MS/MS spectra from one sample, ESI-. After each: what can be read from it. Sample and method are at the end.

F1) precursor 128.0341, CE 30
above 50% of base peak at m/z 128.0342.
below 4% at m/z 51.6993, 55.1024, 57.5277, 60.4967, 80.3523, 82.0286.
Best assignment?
Ion formula probably C5H6NO3-. This scan alone may not settle the call. Elutes at 136 s.

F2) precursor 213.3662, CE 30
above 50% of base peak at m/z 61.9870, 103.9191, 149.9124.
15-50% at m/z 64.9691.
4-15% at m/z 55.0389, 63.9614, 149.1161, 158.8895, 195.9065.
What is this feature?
Likely inorganic or metal-containing ion. Elutes at 138 s.

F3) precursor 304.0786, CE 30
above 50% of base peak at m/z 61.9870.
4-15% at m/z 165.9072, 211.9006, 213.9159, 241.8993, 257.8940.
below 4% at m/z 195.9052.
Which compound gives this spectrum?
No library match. Ranked ion formulas (unconfirmed): C10H14N3O8- 0.17. Elutes at 140 s.

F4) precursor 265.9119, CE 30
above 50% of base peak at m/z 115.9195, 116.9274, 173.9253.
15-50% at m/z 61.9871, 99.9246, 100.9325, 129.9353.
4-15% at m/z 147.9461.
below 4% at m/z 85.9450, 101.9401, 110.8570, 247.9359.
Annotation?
Likely inorganic or metal-containing ion. Elutes at 148 s.

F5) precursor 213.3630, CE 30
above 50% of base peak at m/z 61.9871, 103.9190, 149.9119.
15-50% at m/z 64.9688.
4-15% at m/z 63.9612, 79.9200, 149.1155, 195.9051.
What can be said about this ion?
Likely inorganic or metal-containing ion. Elutes at 149 s.

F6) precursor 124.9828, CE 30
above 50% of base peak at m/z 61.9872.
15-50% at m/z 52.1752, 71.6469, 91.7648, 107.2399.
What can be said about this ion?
Likely inorganic or metal-containing ion. This scan alone may not settle the call. Elutes at 153 s.

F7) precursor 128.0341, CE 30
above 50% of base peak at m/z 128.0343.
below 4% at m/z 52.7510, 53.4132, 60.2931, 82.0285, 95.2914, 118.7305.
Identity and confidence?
The ion is C5H6NO3-. This scan alone may not settle the call. Elutes at 154 s.

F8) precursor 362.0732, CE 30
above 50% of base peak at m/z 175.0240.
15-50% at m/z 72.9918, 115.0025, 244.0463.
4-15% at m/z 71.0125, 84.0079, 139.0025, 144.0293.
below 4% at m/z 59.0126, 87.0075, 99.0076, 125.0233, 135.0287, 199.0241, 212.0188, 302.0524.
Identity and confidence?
Ion formula probably C13H16NO11-. Elutes at 154 s.
Peak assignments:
  175.0240 C6H7O6-
  144.0293 C5H6NO4-
  115.0025 C4H3O4-
  84.0079 C3H2NO2-
  72.9918 C2HO3-
  71.0125 C3H3O2-

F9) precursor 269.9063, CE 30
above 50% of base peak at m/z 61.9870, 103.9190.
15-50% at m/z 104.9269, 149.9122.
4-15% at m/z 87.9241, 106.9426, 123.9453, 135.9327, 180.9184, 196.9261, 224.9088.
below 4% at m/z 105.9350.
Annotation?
Likely inorganic or metal-containing ion. Elutes at 154 s.

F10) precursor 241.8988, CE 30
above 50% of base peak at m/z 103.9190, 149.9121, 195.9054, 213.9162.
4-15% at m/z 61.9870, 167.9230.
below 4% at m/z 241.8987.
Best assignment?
Likely inorganic or metal-containing ion. Elutes at 154 s.

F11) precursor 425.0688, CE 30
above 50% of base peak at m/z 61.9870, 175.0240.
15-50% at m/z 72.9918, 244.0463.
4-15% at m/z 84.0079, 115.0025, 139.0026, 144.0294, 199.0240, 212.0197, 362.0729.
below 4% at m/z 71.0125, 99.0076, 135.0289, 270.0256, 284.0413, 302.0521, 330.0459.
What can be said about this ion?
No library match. Ranked ion formulas (unconfirmed): C14H21N2O9S2- 0.38. Low-mass fragments fit 115.0025 C4H3O4-, 84.0079 C3H2NO2-, 72.9918 C2HO3-. Elutes at 156 s.

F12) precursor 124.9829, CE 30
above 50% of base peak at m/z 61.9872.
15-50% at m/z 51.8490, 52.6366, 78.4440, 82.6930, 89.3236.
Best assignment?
Likely inorganic or metal-containing ion. This scan alone may not settle the call. Elutes at 157 s.

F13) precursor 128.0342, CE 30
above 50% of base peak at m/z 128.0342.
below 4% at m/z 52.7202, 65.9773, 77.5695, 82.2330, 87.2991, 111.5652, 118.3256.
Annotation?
The ion is C5H6NO3-. This scan alone may not settle the call. Elutes at 157 s.

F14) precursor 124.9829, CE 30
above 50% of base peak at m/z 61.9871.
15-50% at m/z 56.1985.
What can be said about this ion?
Likely inorganic or metal-containing ion. This scan alone may not settle the call. Elutes at 160 s.

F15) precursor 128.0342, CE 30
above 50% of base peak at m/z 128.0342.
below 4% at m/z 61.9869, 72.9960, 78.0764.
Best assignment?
The ion is C5H6NO3-. This scan alone may not settle the call. Elutes at 161 s.

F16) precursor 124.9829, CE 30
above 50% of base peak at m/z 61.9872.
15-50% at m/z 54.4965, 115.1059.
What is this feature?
Likely inorganic or metal-containing ion. This scan alone may not settle the call. Elutes at 164 s.

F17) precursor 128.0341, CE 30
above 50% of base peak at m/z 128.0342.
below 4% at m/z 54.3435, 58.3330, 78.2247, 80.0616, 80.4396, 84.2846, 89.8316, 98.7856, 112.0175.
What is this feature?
The ion is C5H6NO3-. This scan alone may not settle the call. Elutes at 164 s.

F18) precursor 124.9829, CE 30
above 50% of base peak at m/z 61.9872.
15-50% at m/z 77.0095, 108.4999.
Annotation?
Likely inorganic or metal-containing ion. This scan alone may not settle the call. Elutes at 167 s.

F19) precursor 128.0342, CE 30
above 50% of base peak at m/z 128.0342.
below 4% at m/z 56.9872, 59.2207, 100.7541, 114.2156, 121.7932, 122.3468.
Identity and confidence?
Ion formula probably C5H6NO3-. This scan alone may not settle the call. Elutes at 168 s.

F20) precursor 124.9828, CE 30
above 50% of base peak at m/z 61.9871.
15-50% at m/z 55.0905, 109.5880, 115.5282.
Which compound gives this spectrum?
Likely inorganic or metal-containing ion. This scan alone may not settle the call. Elutes at 171 s.

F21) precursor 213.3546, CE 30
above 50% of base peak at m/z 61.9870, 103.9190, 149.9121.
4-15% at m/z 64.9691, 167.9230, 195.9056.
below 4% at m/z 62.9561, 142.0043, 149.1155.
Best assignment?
Likely inorganic or metal-containing ion. The spectrum may be mixed. Elutes at 171 s.

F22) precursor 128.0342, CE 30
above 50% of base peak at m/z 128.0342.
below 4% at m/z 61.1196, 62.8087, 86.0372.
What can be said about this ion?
Ion formula probably C5H6NO3-. This scan alone may not settle the call. Elutes at 172 s.

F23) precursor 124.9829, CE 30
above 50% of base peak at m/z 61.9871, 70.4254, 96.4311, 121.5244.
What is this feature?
Likely inorganic or metal-containing ion. This scan alone may not settle the call. Elutes at 174 s.

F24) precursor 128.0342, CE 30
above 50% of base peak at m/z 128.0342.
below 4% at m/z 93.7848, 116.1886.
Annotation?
Ion formula probably C5H6NO3-. This scan alone may not settle the call. Elutes at 175 s.

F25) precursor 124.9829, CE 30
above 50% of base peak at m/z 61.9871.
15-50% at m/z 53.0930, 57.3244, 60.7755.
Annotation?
Likely inorganic or metal-containing ion. This scan alone may not settle the call. Elutes at 178 s.

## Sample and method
Organism or sample type: Arabidopsis thaliana
Instrument: Thermo Q Exactive HF hybrid Orbitrap
Preparation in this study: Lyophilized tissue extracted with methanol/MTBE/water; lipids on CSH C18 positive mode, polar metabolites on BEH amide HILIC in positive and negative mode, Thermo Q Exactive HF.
Material: plant tissue
Method: HILIC amide, negative mode
Project: Arabidopsis Nit1 knockout metabolomics
Repository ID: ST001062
